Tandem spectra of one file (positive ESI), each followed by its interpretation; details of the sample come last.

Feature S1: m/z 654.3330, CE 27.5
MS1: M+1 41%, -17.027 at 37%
Large	525.182 [C25H35O8P2+ (C8H19N lost)],581.243 [C29H43O8P2+ (C4H11N lost)]
Small	57.071,89.060,95.086,96.963,283.264,337.024,393.088 [C15H23O8P2+],469.118,637.307 [C33H51O8P2+ (NH3 lost)]
Annotation: Best ion formula, uncertain: C33H54NO8P2+. Confidence 0.58. Retention time: 628 s.
Chance of each structure for C33H50O8P2 [M+NH4]+: CC(C)(C)c1ccc(OP2(=O)OCC3(CO2)COP(=O)(Oc2ccc(C(C)(C)C)cc2C(C)(C)C)OC3)c(C(C)(C)C)c1: 17% | not listed: 83%

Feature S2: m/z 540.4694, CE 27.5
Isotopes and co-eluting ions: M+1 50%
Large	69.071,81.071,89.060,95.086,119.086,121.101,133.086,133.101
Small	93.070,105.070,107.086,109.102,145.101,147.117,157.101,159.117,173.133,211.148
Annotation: Fragments with one fitting formula: 173.133 C13H17+, 159.117 C12H15+, 157.101 C12H13+, 147.117 C11H15+, 145.101 C11H13+, 133.101 C10H13+, 133.086 C6H13O3+, 119.086 C9H11+, 109.102 C8H13+, 107.086 C8H11+, 105.070 C8H9+, 95.086 C7H11+, 93.070 C7H9+, 89.060 C4H9O2+, 81.071 C6H9+, 69.071 C5H9+. Commonly read as 133.086 (polyethylene glycol unit), 89.060 (polyethylene glycol unit), though other structures fit. Retention time: 1003 s.

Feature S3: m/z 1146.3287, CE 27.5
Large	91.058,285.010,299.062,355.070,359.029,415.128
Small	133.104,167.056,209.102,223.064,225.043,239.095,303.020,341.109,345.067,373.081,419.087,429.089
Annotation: Likely siloxane background ion. Confidence 0.95. Retention time: 719 s.

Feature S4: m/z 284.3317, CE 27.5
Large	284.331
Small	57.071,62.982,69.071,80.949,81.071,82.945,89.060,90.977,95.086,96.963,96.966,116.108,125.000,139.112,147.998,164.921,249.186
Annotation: Best ion formula, uncertain: C19H42N+. The call may need more than this one scan. The spectrum may be mixed. Retention time: 883 s.

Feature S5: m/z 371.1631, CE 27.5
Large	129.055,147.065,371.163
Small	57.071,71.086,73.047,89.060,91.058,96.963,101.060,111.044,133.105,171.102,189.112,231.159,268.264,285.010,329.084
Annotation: Fragments with one fitting formula: 129.055 C6H9O3+, 111.044 C6H7O2+, 101.060 C5H9O2+, 89.060 C4H9O2+, 71.086 C5H11+. The spectrum may be mixed. Retention time: 631 s.

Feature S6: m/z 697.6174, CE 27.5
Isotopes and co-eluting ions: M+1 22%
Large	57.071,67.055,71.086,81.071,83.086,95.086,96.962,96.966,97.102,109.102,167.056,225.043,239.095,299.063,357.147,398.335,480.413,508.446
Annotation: Best ion formula, uncertain: C42H82NO6+. Retention time: 928 s.

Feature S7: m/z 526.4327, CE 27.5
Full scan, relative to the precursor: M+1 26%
Large	89.060,133.086
Small	57.071 [C4H9+],69.071,71.086 [C5H11+],85.102 [C6H13+],87.045 [C4H7O2+],87.081 [C5H11O+],96.964,107.071 [C4H11O3+],115.056,121.122,128.954,149.117 [C7H17O3+],164.921,177.112,239.149,327.201
Annotation: Likely formula C27H56O8 ([M+NH4]+, ion C27H60NO8+). Confidence 0.89. Retention time: 875 s.
Chance of each structure for C27H56O8 [M+NH4]+: CCCCCCCCCCCCCOCCOCCOCCOCCOCCOCCOCCO: 23% | CC(C)CCCCCCCCCCOCCOCCOCCOCCOCCOCCOCCO: 7% | CCCCCCCCCCCC(C)OCCOCCOCCOCCOCCOCCOCCO (in silico): 4% | not listed: 66%

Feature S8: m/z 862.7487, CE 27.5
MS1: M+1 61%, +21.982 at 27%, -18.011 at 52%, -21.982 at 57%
Large	67.055 [C5H7+],81.071 [C6H9+],83.086 [C6H11+],90.092,95.086 [C7H11+],109.102 [C8H13+],121.102,135.117,589.484 [C37H65O5+],603.531
Small	69.071 [C5H9+],71.086 [C5H11+],97.102 [C7H13+],123.117 [C9H15+],549.489 [C35H65O4+],551.504 [C35H67O4+],563.468 [C35H63O5+],577.519
Annotation: Best ion formula, uncertain: C53H100NO7+. Confidence 0.80. Retention time: 1039 s.

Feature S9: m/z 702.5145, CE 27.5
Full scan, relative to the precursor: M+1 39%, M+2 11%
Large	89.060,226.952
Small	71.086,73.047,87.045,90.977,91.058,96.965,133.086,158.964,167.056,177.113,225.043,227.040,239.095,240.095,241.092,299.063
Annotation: Fragments with one fitting formula: 133.086 C6H13O3+, 89.060 C4H9O2+, 87.045 C4H7O2+, 71.086 C5H11+. Commonly read as 133.086 (polyethylene glycol unit), 89.060 (polyethylene glycol unit), though other structures fit. Retention time: 855 s.

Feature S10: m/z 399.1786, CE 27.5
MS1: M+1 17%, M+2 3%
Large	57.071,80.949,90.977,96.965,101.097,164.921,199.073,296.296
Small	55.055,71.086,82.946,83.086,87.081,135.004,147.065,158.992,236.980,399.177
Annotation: The ion is C18H32KO7+. This ion alone may not settle the call. Retention time: 684 s.

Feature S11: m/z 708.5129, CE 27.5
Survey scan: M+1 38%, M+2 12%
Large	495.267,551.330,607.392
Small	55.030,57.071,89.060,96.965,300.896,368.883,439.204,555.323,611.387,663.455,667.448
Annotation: Tentative formulas, best first: C44H71NO4P+, score 0.15. Retention time: 791 s.

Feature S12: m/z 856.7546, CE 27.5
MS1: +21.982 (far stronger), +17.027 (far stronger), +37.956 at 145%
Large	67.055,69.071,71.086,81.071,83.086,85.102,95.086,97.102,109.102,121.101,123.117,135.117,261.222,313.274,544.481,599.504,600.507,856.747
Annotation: Fragments with one fitting formula: 123.117 C9H15+, 109.102 C8H13+, 97.102 C7H13+, 95.086 C7H11+, 85.102 C6H13+, 83.086 C6H11+, 81.071 C6H9+, 71.086 C5H11+, 69.071 C5H9+, 67.055 C5H7+. Retention time: 1181 s.

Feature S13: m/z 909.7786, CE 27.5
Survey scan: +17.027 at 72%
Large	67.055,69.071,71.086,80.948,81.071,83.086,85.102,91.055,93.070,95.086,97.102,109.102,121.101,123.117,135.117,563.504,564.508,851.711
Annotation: Best ion formula, uncertain: C58H102NO6+. Retention time: 1168 s.

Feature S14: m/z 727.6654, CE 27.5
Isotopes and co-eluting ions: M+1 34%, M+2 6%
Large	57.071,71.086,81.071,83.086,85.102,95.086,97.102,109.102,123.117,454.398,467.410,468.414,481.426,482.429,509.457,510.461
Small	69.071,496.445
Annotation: Best ion formula, uncertain: C44H88NO6+. Retention time: 1075 s.

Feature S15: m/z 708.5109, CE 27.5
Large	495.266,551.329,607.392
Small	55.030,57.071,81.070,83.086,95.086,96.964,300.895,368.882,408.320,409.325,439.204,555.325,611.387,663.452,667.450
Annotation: Tentative formulas, best first: C46H66N3O3+, score 0.14. The spectrum may be mixed. Retention time: 855 s.

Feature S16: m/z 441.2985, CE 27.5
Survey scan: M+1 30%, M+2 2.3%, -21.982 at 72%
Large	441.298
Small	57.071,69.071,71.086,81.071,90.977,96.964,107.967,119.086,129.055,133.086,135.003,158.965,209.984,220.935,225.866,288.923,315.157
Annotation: The ion is C26H42NaO4+. This ion alone may not settle the call. Retention time: 759 s.

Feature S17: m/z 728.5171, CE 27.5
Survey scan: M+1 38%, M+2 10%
Large	89.060 [C4H9O2+],121.101,133.086 [C6H13O3+],135.117
Small	57.071 [C4H9+],69.071 [C5H9+],83.086 [C6H11+],95.086 [C7H11+],96.964,107.071 [C4H11O3+],107.086 [C8H11+],109.102 [C8H13+],149.117 [C7H17O3+],149.133 [C11H17+],177.112 [C8H17O4+],191.180 [C14H23+],195.123 [C8H19O5+],283.175
Annotation: Best ion formula, uncertain: C36H74NO13+. The call may need more than this one scan. Confidence 0.81. Retention time: 877 s.
Chance of each structure for C36H70O13 [M+NH4]+: CCCCCCCCCC(=O)OCCOCCOCCOCCOCCOCCOCCOCCOCCOCCOC(=O)CCCCC: 12% | CCCCC(CC)C(=O)OCCOCCOCCOCCOCCOCCOCCOCCOCCOCCOC(=O)C(CC)CCCC: 8% | CCCCCCCC(=O)OCCOCCOCCOCCOCCOCCOCCOCCOCCOCCOC(=O)C(CC)CCCC: 4% | not listed: 76%

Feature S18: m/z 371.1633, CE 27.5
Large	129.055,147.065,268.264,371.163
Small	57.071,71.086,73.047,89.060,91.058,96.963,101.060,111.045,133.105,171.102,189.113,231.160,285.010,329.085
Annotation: Fragments with one fitting formula: 129.055 C6H9O3+, 111.045 C6H7O2+, 101.060 C5H9O2+, 89.060 C4H9O2+, 71.086 C5H11+. The spectrum may be mixed. Retention time: 824 s.

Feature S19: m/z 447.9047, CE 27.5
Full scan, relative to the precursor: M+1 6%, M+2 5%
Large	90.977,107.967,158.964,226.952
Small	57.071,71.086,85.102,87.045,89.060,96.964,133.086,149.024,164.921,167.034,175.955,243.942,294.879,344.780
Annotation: Likely inorganic or metal-containing ion. Confidence 0.80. Retention time: 759 s.

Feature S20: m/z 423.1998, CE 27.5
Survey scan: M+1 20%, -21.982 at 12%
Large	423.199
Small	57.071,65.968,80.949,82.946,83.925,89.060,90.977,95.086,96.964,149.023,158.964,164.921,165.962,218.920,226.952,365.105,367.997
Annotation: The ion is C20H32NaO8+. This ion alone may not settle the call. Retention time: 791 s.

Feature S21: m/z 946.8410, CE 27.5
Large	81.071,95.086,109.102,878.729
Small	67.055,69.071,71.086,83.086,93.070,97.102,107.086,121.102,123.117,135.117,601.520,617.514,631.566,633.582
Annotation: Fragments with one fitting formula: 123.117 C9H15+, 109.102 C8H13+, 107.086 C8H11+, 97.102 C7H13+, 95.086 C7H11+, 93.070 C7H9+, 83.086 C6H11+, 81.071 C6H9+, 71.086 C5H11+, 69.071 C5H9+, 67.055 C5H7+. Retention time: 1170 s.

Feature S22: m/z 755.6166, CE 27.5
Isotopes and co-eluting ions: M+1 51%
Large	755.617 [C46H84NaO6+ precursor]
Small	57.071 [C4H9+],71.086 [C5H11+],81.071 [C6H9+],83.086 [C6H11+],83.958,95.086 [C7H11+],109.102 [C8H13+],451.379,453.395,473.361 [C28H50NaO4+],475.377 [C28H52NaO4+],491.411,513.393 [C31H54NaO4+],527.408 [C32H56NaO4+],533.459 [C34H61O4+],541.423 [C33H58NaO4+],555.439 [C34H60NaO4+]
Annotation: Likely formula C46H84O6 ([M+Na]+, ion C46H84NaO6+). Confidence 0.90. Retention time: 1008 s.

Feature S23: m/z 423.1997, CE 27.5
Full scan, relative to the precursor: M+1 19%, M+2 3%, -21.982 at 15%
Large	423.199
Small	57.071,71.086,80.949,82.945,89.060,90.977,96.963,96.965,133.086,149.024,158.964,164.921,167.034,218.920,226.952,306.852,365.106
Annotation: The ion is C20H32NaO8+. This ion alone may not settle the call. Retention time: 609 s.

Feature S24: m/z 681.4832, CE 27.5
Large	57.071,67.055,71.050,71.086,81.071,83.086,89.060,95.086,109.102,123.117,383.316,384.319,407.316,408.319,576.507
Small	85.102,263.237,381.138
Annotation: Fragments with one fitting formula: 123.117 C9H15+, 109.102 C8H13+, 95.086 C7H11+, 89.060 C4H9O2+, 85.102 C6H13+, 83.086 C6H11+, 81.071 C6H9+, 71.086 C5H11+, 71.050 C4H7O+, 67.055 C5H7+. Commonly read as 89.060 (polyethylene glycol unit), though other structures fit. The spectrum may be mixed. Retention time: 850 s.

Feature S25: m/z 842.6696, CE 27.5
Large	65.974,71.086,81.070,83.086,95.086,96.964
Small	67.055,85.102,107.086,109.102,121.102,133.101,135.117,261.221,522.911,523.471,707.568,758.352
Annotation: Fragments with one fitting formula: 133.101 C10H13+, 109.102 C8H13+, 107.086 C8H11+, 95.086 C7H11+, 85.102 C6H13+, 83.086 C6H11+, 81.070 C6H9+, 71.086 C5H11+, 67.055 C5H7+. Retention time: 1172 s.

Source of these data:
Organism or sample type: Homo sapiens
Mass spectrometer: Thermo Q Exactive Orbitrap
Preparation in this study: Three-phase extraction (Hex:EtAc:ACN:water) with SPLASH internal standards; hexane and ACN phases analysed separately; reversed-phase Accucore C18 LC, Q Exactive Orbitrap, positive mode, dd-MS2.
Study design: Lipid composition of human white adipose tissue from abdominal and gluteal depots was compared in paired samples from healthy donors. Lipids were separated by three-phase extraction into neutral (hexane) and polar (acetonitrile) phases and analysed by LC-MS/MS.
Extract: hexane phase (neutral lipids)
Clinical group: healthy
Material: adipose tissue
Run details: extraction phase: HEX
Dataset: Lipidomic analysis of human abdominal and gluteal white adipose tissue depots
